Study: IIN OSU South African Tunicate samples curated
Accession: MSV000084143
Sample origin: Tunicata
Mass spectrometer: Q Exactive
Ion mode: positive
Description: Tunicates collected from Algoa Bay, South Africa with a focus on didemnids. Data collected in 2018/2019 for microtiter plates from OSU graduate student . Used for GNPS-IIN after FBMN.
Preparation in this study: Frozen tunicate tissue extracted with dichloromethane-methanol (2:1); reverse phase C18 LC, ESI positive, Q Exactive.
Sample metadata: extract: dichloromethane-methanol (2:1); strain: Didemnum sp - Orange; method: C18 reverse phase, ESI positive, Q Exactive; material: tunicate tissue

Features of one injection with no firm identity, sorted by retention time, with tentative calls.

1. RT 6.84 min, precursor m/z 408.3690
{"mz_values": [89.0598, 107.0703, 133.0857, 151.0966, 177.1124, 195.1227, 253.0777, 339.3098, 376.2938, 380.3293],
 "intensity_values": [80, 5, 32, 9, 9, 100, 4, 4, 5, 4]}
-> [M+NH4]+ of C22H46O5; a weak lead is 2-[2-[2-(2-tetradecoxyethoxy)ethoxy]ethoxy]ethanol, CCCCCCCCCCCCCCOCCOCCOCCOCCO or something close to it. Estimated probability 0.63.
Annotated peaks: 195.1227 C8H19O5+; 151.0966 C6H15O4+; 107.0703 C4H11O3+
Possible structures for C22H46O5 [M+NH4]+ (probability): 2-[2-[2-(2-tetradecoxyethoxy)ethoxy]ethoxy]ethanol, CCCCCCCCCCCCCCOCCOCCOCCOCCO (0.63); something else (0.37)

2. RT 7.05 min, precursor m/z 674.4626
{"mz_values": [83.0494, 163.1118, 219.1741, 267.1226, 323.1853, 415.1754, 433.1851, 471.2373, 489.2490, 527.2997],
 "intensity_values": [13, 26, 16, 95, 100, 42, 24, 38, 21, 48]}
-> [M+NH4]+ of C39H60O8, probably CC(C)(C)c1cc(CCC(=O)OCC(CO)(CO)COC(=O)CCc2cc(C(C)(C)C)c(O)c(C(C)(C)C)c2)cc(C(C)(C)C)c1O. Likely class: Benzene and substituted derivatives. Estimated probability 0.77.
Annotated peaks: 489.2490 C27H37O8+; 433.1851 C23H29O8+; 323.1853 C18H27O5+; 267.1226 C14H19O5+; 219.1741 C15H23O+ (piece *Cc1cc(C(C)(C)C)c(O)c(C(C)(C)C)c1); 163.1118 C11H15O+; 83.0494 C5H7O+
Possible structures for C39H60O8 [M+NH4]+ (probability): CC(C)(C)c1cc(CCC(=O)OCC(CO)(CO)COC(=O)CCc2cc(C(C)(C)C)c(O)c(C(C)(C)C)c2)cc(C(C)(C)C)c1O (0.77); something else (0.23)

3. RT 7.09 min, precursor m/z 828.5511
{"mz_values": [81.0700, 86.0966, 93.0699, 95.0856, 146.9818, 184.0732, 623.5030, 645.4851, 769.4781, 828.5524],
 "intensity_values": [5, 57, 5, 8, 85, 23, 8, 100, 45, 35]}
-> Likely formula C46H80NO8P ([M+Na]+, ion C46H80NNaO8P+). Estimated probability 0.82.
Annotated peaks: 828.5524 C46H80NNaO8P+ precursor; 769.4781 C43H71NaO8P+ (C3H9N lost); 146.9818 C2H5NaO4P+; 95.0856 C7H11+; 93.0699 C7H9+; 86.0966 C5H12N+; 81.0700 C6H9+

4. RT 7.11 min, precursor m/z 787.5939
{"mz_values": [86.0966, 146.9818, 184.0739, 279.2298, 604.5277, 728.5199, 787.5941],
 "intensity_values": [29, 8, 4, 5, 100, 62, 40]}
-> Losses from the precursor: C3H9N to 728.5199. Fragments with one fitting formula: 86.0966 C5H12N+.

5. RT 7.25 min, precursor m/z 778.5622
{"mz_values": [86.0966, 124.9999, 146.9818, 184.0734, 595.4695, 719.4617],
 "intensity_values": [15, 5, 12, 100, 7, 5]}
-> Tentatively the lipid PC 33:1;O2 (C41H80NO10P, [M+H]+). Estimated probability 0.56.
Annotated peaks: 184.0734 C5H15NO4P+; 124.9999 C2H6O4P+; 86.0966 C5H12N+

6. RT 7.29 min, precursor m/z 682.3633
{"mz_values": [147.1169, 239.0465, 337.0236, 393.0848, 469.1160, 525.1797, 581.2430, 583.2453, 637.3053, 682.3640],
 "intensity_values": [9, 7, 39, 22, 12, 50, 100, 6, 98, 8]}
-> Losses from the precursor: C2H7N to 637.3053. Fragments with one fitting formula: 147.1169 C11H15+. Ranked ion formulas (unconfirmed): C35H56NO10S+ 0.11.

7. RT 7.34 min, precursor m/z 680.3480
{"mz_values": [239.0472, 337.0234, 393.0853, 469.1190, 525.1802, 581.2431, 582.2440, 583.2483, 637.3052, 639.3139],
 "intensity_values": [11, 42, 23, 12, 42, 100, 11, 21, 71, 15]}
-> Not annotated.

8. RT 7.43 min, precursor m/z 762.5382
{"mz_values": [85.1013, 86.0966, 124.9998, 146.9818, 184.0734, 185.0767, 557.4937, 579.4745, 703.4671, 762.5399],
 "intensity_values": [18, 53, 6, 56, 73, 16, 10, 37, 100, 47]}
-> Losses from the precursor: C3H9N to 703.4671. Fragments with one fitting formula: 86.0966 C5H12N+, 85.1013 C6H13+.

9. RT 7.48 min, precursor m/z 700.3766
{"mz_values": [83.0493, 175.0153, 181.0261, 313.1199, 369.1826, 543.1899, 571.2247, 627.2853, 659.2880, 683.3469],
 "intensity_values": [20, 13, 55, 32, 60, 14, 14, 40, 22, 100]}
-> Losses from the precursor: NH3 to 683.3469. Ranked ion formulas (unconfirmed): C41H54ClF3NO3+ 0.70. Under C41H54ClF3NO3+: fragments: 683.3469 C41H51ClF3O3+, 627.2853 C37H43ClF3O3+, 571.2247 C33H35ClF3O3+, 543.1899 C31H31ClF3O3+, 369.1826 C24H24F3+, 313.1199 C20H16F3+, 181.0261 C10H4F3+, 175.0153 C7H8ClO3+, 83.0493 C5H7O+.

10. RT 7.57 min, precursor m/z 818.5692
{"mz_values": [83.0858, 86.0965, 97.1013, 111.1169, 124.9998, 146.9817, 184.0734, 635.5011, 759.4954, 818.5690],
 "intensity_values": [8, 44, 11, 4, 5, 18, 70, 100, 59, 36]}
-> Likely formula C45H82NO8P ([M+Na]+, ion C45H82NNaO8P+). Estimated probability 0.82.
Annotated peaks: 818.5690 C45H82NNaO8P+ precursor; 759.4954 C42H73NaO8P+ (C3H9N lost); 146.9817 C2H5NaO4P+; 97.1013 C7H13+; 86.0965 C5H12N+; 83.0858 C6H11+

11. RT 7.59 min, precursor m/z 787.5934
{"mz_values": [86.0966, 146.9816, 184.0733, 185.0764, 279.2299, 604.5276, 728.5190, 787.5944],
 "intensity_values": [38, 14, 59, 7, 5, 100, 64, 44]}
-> Losses from the precursor: C3H9N to 728.5190. Fragments with one fitting formula: 86.0966 C5H12N+.

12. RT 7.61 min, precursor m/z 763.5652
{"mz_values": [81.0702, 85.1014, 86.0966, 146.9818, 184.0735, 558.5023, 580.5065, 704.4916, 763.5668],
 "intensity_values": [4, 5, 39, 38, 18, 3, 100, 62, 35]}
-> Losses from the precursor: C3H9N to 704.4916. Fragments with one fitting formula: 86.0966 C5H12N+, 85.1014 C6H13+.

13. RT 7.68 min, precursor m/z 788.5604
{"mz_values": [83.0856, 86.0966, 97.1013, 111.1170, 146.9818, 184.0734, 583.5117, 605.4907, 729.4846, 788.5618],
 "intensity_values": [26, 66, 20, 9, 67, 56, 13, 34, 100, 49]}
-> Likely formula C44H80NO7P ([M+Na]+, ion C44H80NNaO7P+). Likely class: Glycerophospholipids. Estimated probability 0.88.
Annotated peaks: 788.5618 C44H80NNaO7P+ precursor; 729.4846 C41H71NaO7P+ (C3H9N lost); 146.9818 C2H5NaO4P+; 111.1170 C8H15+; 97.1013 C7H13+; 86.0966 C5H12N+; 83.0856 C6H11+

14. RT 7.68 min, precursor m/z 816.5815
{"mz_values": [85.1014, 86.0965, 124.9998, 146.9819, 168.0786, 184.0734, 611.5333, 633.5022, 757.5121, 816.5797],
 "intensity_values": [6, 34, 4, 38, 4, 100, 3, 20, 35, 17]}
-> Fragments with one fitting formula: 86.0965 C5H12N+, 85.1014 C6H13+.

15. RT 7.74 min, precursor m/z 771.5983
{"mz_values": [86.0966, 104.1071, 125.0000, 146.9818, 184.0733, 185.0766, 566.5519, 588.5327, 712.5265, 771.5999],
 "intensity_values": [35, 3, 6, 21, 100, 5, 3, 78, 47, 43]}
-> Ion formula probably C41H85N2NaO7P+. Estimated probability 0.72.
Annotated peaks: 771.5999 C41H85N2NaO7P+ precursor; 712.5265 C38H76NNaO7P+ (C3H9N lost); 146.9818 C2H5NaO4P+; 86.0966 C5H12N+

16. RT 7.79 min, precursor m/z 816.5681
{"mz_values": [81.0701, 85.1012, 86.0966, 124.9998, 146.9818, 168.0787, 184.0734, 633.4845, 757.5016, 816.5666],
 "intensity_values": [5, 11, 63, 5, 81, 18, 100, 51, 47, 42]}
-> Fragments with one fitting formula: 86.0966 C5H12N+, 85.1012 C6H13+, 81.0701 C6H9+.

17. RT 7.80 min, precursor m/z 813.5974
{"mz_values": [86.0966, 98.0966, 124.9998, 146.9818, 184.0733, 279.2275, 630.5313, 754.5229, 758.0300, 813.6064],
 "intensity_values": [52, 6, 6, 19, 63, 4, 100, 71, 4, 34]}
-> Losses from the precursor: C3H9N to 754.5229. Fragments with one fitting formula: 98.0966 C6H12N+, 86.0966 C5H12N+.

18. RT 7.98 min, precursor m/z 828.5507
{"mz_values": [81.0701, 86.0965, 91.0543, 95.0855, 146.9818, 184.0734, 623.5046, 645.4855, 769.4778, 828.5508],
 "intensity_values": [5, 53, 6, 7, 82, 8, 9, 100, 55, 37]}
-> Likely formula C46H80NO8P ([M+Na]+, ion C46H80NNaO8P+). Estimated probability 0.82.
Annotated peaks: 828.5508 C46H80NNaO8P+ precursor; 769.4778 C43H71NaO8P+ (C3H9N lost); 146.9818 C2H5NaO4P+; 95.0855 C7H11+; 91.0543 C7H7+; 86.0965 C5H12N+; 81.0701 C6H9+

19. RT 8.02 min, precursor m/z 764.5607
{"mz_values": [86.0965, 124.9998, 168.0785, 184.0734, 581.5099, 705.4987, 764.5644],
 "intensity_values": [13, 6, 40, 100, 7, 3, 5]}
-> Likely the lipid PC O-36:6 (C44H78NO7P, [M+H]+). Estimated probability 0.85.
Annotated peaks: 764.5644 C44H79NO7P+ precursor; 581.5099 C43H65+; 184.0734 C5H15NO4P+; 168.0785 C5H15NO3P+; 124.9998 C2H6O4P+; 86.0965 C5H12N+

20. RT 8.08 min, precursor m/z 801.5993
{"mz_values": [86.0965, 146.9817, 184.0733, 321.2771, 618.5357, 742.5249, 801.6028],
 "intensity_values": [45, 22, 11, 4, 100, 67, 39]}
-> Losses from the precursor: C3H9N to 742.5249. Fragments with one fitting formula: 86.0965 C5H12N+.

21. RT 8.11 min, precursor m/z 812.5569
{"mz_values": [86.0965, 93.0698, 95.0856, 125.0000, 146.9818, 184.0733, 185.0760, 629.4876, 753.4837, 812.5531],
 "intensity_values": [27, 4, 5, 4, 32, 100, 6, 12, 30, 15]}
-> Losses from the precursor: C3H9N to 753.4837. Fragments with one fitting formula: 86.0965 C5H12N+.

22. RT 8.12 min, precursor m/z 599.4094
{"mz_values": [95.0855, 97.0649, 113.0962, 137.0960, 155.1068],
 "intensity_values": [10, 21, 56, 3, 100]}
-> Ion formula probably C40H55O4+. Estimated probability 0.67.
Annotated peaks: 155.1068 C9H15O2+; 113.0962 C7H13O+; 97.0649 C6H9O+; 95.0855 C7H11+

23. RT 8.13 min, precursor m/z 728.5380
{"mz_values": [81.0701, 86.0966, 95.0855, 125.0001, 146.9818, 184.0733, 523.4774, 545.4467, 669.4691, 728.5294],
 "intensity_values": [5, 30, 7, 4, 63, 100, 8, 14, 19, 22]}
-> Fragments with one fitting formula: 95.0855 C7H11+, 86.0966 C5H12N+, 81.0701 C6H9+.

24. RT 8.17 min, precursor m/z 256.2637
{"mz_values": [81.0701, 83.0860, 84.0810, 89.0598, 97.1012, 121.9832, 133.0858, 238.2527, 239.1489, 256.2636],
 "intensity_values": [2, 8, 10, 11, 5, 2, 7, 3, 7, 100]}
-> Ion formula probably C16H34NO+.

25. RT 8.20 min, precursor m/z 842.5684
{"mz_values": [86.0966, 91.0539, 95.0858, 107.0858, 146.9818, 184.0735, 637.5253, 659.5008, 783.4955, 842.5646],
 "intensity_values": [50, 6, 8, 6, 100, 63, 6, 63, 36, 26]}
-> Ion formula probably C47H82NNaO8P+. Estimated probability 0.51.
Annotated peaks: 842.5646 C47H82NNaO8P+ precursor; 783.4955 C44H73NaO8P+ (C3H9N lost); 146.9818 C2H5NaO4P+; 107.0858 C8H11+; 95.0858 C7H11+; 91.0539 C7H7+; 86.0966 C5H12N+

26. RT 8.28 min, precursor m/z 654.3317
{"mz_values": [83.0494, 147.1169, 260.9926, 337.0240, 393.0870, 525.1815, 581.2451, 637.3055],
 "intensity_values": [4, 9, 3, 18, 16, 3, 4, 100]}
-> [M+NH4]+ of C33H50O8P2; best candidate, uncertain: CC(C)(C)c1ccc(OP2(=O)OCC3(CO2)COP(=O)(Oc2ccc(C(C)(C)C)cc2C(C)(C)C)OC3)c(C(C)(C)C)c1. Estimated probability 0.62.
Annotated peaks: 637.3055 C33H51O8P2+ (NH3 lost); 393.0870 C15H23O8P2+; 337.0240 C11H15O8P2+; 147.1169 C11H15+; 83.0494 C5H7O+
Possible structures for C33H50O8P2 [M+NH4]+ (probability): CC(C)(C)c1ccc(OP2(=O)OCC3(CO2)COP(=O)(Oc2ccc(C(C)(C)C)cc2C(C)(C)C)OC3)c(C(C)(C)C)c1 (0.62); something else (0.38)

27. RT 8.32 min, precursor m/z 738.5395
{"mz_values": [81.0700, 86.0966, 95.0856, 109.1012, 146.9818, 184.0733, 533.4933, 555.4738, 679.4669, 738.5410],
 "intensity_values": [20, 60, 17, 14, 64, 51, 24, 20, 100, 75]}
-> Ion formula probably C40H78NNaO7P+. Estimated probability 0.78.
Annotated peaks: 738.5410 C40H78NNaO7P+ precursor; 679.4669 C37H69NaO7P+ (C3H9N lost); 555.4738 C35H64NaO3+; 146.9818 C2H5NaO4P+; 109.1012 C8H13+; 95.0856 C7H11+; 86.0966 C5H12N+; 81.0700 C6H9+

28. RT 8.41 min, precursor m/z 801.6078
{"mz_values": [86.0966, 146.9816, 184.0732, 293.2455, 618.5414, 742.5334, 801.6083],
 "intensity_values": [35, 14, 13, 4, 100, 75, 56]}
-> Likely formula C42H87N2O8P ([M+Na]+, ion C42H87N2NaO8P+). Estimated probability 0.84.
Annotated peaks: 801.6083 C42H87N2NaO8P+ precursor; 742.5334 C39H78NNaO8P+ (C3H9N lost); 618.5414 C37H73NNaO4+; 146.9816 C2H5NaO4P+; 86.0966 C5H12N+

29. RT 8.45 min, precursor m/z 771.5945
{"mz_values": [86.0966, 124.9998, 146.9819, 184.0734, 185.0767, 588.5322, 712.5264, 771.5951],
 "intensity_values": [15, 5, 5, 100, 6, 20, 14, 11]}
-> Ion formula probably C41H85N2NaO7P+. This scan alone may not settle the call. Estimated probability 0.69.
Annotated peaks: 771.5951 C41H85N2NaO7P+ precursor; 712.5264 C38H76NNaO7P+ (C3H9N lost); 146.9819 C2H5NaO4P+; 86.0966 C5H12N+

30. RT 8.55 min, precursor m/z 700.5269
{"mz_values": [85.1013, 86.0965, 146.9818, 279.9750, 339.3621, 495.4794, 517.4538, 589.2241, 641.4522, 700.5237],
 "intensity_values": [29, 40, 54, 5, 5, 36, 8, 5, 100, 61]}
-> Losses from the precursor: C3H9N to 641.4522. Fragments with one fitting formula: 86.0965 C5H12N+, 85.1013 C6H13+. Possible markers: 86.0965 (leucine or isoleucine immonium).
